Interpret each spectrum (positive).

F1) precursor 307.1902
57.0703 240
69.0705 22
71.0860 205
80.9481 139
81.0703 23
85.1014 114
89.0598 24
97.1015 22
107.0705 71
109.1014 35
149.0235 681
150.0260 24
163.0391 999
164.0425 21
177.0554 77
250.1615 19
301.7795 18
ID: [M+H]+ of C18H26O4; a weak lead is 2-O-(3-methylbutyl) 1-O-pentyl benzene-1,2-dicarboxylate, CCCCCOC(=O)c1ccccc1C(=O)OCCC(C)C or something close to it. Class: Benzene and substituted derivatives. Observed at 305 s.
Assigned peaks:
- 177.0554 = C10H9O3+
- 163.0391 = C9H7O3+
- 149.0235 = C8H5O3+
- 107.0705 = C4H11O3+
- 85.1014 = C6H13+
- 71.0860 = C5H11+
- 57.0703 = C4H9+

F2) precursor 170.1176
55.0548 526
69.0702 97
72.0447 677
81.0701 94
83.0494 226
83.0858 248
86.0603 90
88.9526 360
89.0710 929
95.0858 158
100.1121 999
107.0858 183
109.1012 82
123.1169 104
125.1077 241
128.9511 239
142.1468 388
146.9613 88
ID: Likely formula C9H15NO2 ([M+H]+, ion C9H16NO2+). Observed at 237 s.
Assigned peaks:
- 109.1012 = C8H13+ loss of CH3NO2
- 107.0858 = C8H11+ loss of CH5NO2
- 100.1121 = C6H14N+ loss of C3H2O2
- 95.0858 = C7H11+ loss of C2H5NO2
- 86.0603 = C4H8NO+ loss of C5H8O
- 83.0858 = C6H11+ loss of C3H5NO2
- 83.0494 = C5H7O+ loss of C4H9NO
- 81.0701 = C6H9+ loss of C3H7NO2
- 72.0447 = C3H6NO+ loss of C6H10O
- 69.0702 = C5H9+
- 55.0548 = C4H7+

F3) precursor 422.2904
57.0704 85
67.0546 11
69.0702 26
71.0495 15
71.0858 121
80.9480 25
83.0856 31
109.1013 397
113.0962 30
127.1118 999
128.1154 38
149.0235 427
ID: Best ion formula, uncertain: C24H40NO5+. Observed at 316 s.
Assigned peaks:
- 149.0235 = C8H5O3+
- 127.1118 = C8H15O+
- 109.1013 = C8H13+
- 71.0858 = C5H11+
- 57.0704 = C4H9+

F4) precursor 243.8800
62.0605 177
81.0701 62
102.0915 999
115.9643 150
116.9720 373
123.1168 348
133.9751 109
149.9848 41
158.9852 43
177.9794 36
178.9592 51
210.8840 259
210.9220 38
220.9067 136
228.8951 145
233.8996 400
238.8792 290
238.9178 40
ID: No formula scored well. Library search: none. Observed at 496 s.

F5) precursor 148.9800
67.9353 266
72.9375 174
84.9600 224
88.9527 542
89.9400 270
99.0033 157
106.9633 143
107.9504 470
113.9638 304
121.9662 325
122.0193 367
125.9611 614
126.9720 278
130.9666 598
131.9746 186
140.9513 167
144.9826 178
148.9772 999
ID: Likely inorganic or metal-containing ion. Observed at 505 s.

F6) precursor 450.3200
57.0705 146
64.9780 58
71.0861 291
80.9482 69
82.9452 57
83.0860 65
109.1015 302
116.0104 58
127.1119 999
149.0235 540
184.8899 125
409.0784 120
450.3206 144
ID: Best ion formula, uncertain: C26H44NO5+. Class: Benzene and substituted derivatives. Observed at 316 s.
Assigned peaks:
- 450.3206 = C26H44NO5+ (precursor)
- 149.0235 = C8H5O3+
- 127.1119 = C8H15O+
- 109.1015 = C8H13+
- 83.0860 = C6H11+
- 71.0861 = C5H11+
- 57.0705 = C4H9+

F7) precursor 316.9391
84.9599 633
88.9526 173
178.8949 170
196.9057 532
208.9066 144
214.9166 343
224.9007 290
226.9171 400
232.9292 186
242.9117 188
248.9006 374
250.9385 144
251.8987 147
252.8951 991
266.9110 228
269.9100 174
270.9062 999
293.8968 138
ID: Likely inorganic or metal-containing ion. Observed at 502 s.

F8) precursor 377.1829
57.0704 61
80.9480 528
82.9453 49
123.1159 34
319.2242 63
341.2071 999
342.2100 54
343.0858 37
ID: Best ion formula, uncertain: C20H35Cl2S+. Observed at 285 s.
Assigned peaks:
- 341.2071 = C20H34ClS+ loss of HCl
- 82.9453 = CHCl2+
- 57.0704 = C4H9+

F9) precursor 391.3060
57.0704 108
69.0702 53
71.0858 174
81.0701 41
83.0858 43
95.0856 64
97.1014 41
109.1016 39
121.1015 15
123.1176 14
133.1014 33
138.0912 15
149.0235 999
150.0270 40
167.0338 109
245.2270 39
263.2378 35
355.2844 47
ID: Likely formula C21H42O6 ([M+H]+, ion C21H43O6+). Observed at 230 s.

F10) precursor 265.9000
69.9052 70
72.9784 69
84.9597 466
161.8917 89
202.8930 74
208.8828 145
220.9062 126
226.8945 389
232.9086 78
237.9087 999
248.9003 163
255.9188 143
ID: Likely inorganic or metal-containing ion. Observed at 542 s.

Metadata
Source given for the study: environmental samples
Mass spectrometer: Q Exactive
Preparation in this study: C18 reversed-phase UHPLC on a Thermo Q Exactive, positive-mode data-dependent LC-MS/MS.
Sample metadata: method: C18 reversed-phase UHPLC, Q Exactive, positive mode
Project: EMP 500 Metabolomics
Tags: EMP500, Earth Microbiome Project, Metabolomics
